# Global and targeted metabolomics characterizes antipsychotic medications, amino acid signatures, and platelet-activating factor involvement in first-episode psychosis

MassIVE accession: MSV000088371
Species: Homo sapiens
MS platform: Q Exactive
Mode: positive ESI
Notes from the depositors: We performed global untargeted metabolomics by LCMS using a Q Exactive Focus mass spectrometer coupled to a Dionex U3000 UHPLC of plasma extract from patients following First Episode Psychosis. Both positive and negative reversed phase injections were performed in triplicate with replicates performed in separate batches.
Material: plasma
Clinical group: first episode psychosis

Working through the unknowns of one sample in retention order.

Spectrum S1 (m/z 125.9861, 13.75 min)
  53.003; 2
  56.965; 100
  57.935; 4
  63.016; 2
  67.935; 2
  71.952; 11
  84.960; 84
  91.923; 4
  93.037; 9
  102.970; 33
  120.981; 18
Likely inorganic or metal-containing ion. Confidence 0.80.

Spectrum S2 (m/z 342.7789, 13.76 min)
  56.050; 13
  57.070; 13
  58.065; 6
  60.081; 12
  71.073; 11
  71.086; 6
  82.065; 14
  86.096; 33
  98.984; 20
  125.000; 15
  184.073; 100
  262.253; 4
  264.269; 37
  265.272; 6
By mass alone: 86.096 C5H12N+, 82.065 C5H8N+, 71.086 C5H11+, 60.081 C3H10N+, 58.065 C3H8N+, 57.070 C4H9+, 56.050 C3H6N+.

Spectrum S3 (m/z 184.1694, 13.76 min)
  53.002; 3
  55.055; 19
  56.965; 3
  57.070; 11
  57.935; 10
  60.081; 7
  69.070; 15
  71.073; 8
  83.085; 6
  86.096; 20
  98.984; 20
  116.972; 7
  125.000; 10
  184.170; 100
Best ion formula, uncertain: C11H22NO+. Confidence 0.71.
Peak assignments: 53.002 C3HO+ | 55.055 C4H7+ | 57.070 C4H9+ | 60.081 C3H10N+ | 69.070 C5H9+ | 83.085 C6H11+ | 86.096 C5H12N+ (C6H10O lost) | 184.170 C11H22NO+ precursor

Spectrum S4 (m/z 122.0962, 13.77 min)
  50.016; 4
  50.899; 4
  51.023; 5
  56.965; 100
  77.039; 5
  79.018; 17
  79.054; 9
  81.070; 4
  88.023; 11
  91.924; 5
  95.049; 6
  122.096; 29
Composition C8H12N+; not identified further. A better scan would help confirm this. Some main peaks are unassigned, so the spectrum may be mixed.

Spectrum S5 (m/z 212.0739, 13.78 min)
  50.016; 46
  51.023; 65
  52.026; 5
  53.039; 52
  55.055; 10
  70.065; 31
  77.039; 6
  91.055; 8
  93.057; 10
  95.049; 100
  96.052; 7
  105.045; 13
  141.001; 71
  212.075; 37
Best ion formula, uncertain: C10H14NO2S+. Confidence 0.54.
Peak assignments: 50.016 C4H2+• | 51.023 C4H3+ | 53.039 C4H5+ | 55.055 C4H7+ | 70.065 C4H8N+ | 77.039 C6H5+ | 91.055 C7H7+ | 95.049 C6H7O+ | 141.001 C6H5O2S+ (C4H9N lost) | 212.075 C10H14NO2S+ precursor
Chance of each structure for C10H13NO2S [M+H]+: 1-(benzenesulfonyl)pyrrolidine, O=S(=O)(c1ccccc1)N1CCCC1 0.44 | other 0.56

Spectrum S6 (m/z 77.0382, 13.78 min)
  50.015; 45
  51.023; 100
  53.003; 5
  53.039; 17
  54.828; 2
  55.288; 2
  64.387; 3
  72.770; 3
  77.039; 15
Best ion formula, uncertain: C6H5+. Confidence 0.67.
Peak assignments: 50.015 C4H2+• | 51.023 C4H3+ (C2H2 lost) | 77.039 C6H5+ precursor
Chance of each structure for C6H6O [M+H-H2O]+: Phenol, Oc1ccccc1 0.39 | other 0.61

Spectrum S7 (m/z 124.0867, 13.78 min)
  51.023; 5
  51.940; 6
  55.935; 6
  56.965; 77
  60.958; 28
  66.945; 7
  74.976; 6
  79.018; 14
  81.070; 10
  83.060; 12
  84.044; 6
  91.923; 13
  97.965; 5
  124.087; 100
Likely inorganic or metal-containing ion. Confidence 0.80.

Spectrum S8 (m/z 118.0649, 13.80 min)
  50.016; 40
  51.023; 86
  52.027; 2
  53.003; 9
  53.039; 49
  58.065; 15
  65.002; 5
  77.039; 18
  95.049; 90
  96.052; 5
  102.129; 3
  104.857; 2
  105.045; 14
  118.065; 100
Composition C8H8N+; not identified further. Confidence 0.99.
Peak assignments: 50.016 C4H2+• | 51.023 C4H3+ (C4H5N lost) | 53.039 C4H5+ (C4H3N lost) | 77.039 C6H5+ (C2H3N lost) | 118.065 C8H8N+ precursor

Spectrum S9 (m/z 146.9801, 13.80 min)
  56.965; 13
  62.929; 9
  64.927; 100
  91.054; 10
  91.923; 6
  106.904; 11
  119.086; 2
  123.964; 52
Likely inorganic or metal-containing ion. Confidence 0.80.

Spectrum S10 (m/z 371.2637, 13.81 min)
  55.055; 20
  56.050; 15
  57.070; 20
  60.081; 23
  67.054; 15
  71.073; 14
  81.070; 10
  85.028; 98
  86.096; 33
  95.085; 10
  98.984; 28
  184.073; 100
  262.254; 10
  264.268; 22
By mass alone: 95.085 C7H11+, 86.096 C5H12N+, 85.028 C4H5O2+, 81.070 C6H9+, 67.054 C5H7+, 60.081 C3H10N+, 57.070 C4H9+, 56.050 C3H6N+, 55.055 C4H7+. Often a marker: 85.028 (the acylcarnitine marker); isomers are possible.

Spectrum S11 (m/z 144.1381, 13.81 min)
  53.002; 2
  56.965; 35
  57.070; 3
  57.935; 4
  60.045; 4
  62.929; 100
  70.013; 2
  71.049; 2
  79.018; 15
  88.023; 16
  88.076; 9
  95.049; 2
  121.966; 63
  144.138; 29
Composition C8H18NO+; not identified further. A better scan would help confirm this. Some main peaks are unassigned, so the spectrum may be mixed.

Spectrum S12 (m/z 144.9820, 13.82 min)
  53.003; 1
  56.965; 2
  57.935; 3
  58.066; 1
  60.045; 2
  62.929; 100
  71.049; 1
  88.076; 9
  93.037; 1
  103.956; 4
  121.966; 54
Likely inorganic or metal-containing ion. Confidence 0.80.

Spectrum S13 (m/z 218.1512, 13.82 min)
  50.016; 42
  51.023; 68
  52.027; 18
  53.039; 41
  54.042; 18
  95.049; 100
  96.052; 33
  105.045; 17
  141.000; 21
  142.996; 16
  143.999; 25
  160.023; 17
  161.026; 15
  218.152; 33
Likely formula C12H21NO ([M+Na]+, ion C12H21NNaO+). Another ion of the same compound would help confirm this. Confidence 0.70.
Peak assignments: 50.016 C4H2+• | 51.023 C4H3+ | 53.039 C4H5+ | 95.049 C6H7O+ | 218.152 C12H21NNaO+ precursor

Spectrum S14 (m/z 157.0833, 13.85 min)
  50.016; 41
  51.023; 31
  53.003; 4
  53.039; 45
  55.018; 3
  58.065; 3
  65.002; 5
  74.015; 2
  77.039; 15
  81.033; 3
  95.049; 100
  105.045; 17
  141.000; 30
Tentative formulas, best first: C6H14NaO3+ 0.13.

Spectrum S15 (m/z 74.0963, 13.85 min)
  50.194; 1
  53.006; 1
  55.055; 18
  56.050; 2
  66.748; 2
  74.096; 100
Best ion formula, uncertain: C4H12N+.

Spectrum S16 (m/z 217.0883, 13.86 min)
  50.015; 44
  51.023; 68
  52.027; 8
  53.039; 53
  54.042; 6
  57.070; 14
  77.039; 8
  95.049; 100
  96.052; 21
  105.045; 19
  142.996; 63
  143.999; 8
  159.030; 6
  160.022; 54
By mass alone: 95.049 C6H7O+, 57.070 C4H9+, 53.039 C4H5+, 51.023 C4H3+.

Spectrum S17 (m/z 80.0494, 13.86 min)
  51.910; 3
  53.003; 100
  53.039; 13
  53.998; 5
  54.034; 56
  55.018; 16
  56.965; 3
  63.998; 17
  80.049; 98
Composition C5H6N+; not identified further.

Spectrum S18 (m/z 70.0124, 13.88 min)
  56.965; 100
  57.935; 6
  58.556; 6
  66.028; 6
Likely inorganic or metal-containing ion. A better scan would help confirm this. Confidence 0.78.

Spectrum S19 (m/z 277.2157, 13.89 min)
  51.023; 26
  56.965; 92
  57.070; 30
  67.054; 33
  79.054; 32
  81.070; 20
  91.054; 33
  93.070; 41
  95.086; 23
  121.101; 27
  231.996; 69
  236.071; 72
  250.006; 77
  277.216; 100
Composition C18H29O2+; not identified further. Confidence 0.99.
Peak assignments: 51.023 C4H3+ | 57.070 C4H9+ | 67.054 C5H7+ | 79.054 C6H7+ | 81.070 C6H9+ | 91.054 C7H7+ | 93.070 C7H9+ | 95.086 C7H11+ | 121.101 C9H13+ | 277.216 C18H29O2+ precursor

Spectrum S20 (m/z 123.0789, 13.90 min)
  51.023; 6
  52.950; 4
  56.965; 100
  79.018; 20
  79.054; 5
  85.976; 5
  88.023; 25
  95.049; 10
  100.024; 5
By mass alone: 95.049 C6H7O+, 79.054 C6H7+, 79.018 C5H3O+, 51.023 C4H3+.

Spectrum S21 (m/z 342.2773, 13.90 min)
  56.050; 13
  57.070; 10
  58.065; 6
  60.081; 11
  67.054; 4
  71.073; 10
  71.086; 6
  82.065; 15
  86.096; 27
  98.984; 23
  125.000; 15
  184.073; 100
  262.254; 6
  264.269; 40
By mass alone: 86.096 C5H12N+, 82.065 C5H8N+, 71.086 C5H11+, 60.081 C3H10N+, 58.065 C3H8N+, 57.070 C4H9+, 56.050 C3H6N+.

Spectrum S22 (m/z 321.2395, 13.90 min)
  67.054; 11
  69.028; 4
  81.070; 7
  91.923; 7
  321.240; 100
Best ion formula, uncertain: C18H34NaO3+. Confidence 0.54.
Peak assignments: 67.054 C5H7+ | 81.070 C6H9+ | 321.240 C18H34NaO3+ precursor

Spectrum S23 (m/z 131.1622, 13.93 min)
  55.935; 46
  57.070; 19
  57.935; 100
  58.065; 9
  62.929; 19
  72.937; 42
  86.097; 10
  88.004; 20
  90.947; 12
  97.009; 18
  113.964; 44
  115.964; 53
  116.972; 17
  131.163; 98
Likely inorganic or metal-containing ion. Confidence 0.80.

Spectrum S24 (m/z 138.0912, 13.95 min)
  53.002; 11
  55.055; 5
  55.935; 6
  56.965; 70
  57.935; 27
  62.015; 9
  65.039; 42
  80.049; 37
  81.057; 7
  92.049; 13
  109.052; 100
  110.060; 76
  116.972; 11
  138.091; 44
Tentatively p-phenetidine, CCOc1ccc(N)cc1 (C8H11NO, [M+H]+). Confidence 0.60.
Peak assignments: 53.002 C3HO+ (C5H11N lost) | 55.055 C4H7+ (C4H5NO lost) | 65.039 C5H5+ (C3H7NO lost) | 80.049 C5H6N+ (C3H6O lost) | 92.049 C6H6N+ (C2H6O lost) | 109.052 C6H7NO+• | 110.060 C6H8NO+ (C2H4 lost) | 138.091 C8H12NO+ precursor
Chance of each structure for C8H11NO [M+H]+: p-phenetidine, CCOc1ccc(N)cc1 0.60 | o-phenetidine, CCOc1ccccc1N 0.05 | other 0.35

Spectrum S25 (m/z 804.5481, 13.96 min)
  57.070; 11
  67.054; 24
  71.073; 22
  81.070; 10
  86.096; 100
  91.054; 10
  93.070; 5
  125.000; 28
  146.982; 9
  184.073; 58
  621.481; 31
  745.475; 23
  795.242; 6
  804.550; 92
Tentatively the lipid PC 36:4 (C44H80NO8P, [M+Na]+). This spectrum alone may not be enough to confirm it. Confidence 0.64.
Peak assignments: 57.070 C4H9+ | 67.054 C5H7+ | 81.070 C6H9+ | 86.096 C5H12N+ | 91.054 C7H7+ | 93.070 C7H9+ | 146.982 C2H5NaO4P+ | 804.550 C44H80NNaO8P+ precursor

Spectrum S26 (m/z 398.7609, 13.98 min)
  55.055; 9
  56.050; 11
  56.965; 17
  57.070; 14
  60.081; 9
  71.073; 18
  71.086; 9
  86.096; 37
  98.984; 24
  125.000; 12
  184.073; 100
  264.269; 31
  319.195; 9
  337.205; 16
By mass alone: 86.096 C5H12N+, 71.086 C5H11+, 60.081 C3H10N+, 57.070 C4H9+, 56.050 C3H6N+, 55.055 C4H7+.

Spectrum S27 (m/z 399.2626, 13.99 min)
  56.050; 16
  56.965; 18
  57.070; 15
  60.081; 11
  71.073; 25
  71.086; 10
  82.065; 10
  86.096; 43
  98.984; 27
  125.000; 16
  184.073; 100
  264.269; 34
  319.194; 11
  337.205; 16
By mass alone: 86.096 C5H12N+, 82.065 C5H8N+, 71.086 C5H11+, 60.081 C3H10N+, 57.070 C4H9+, 56.050 C3H6N+.

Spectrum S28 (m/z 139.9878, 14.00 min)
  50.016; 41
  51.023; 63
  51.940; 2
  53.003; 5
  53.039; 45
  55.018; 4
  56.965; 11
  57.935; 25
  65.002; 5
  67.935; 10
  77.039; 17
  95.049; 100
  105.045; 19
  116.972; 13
Unknown.

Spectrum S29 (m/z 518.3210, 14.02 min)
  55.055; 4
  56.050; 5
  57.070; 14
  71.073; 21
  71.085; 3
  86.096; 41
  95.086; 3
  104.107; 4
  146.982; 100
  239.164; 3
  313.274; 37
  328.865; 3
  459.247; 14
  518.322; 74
Likely the lipid LPC 16:0 (C24H50NO7P, [M+Na]+). Confidence 0.82.
Peak assignments: 56.050 C3H6N+ | 57.070 C4H9+ | 86.096 C5H12N+ | 104.107 C5H14NO+ | 146.982 C2H5NaO4P+ | 313.274 C19H37O3+ | 459.247 C21H41NaO7P+ (C3H9N lost) | 518.322 C24H50NNaO7P+ precursor
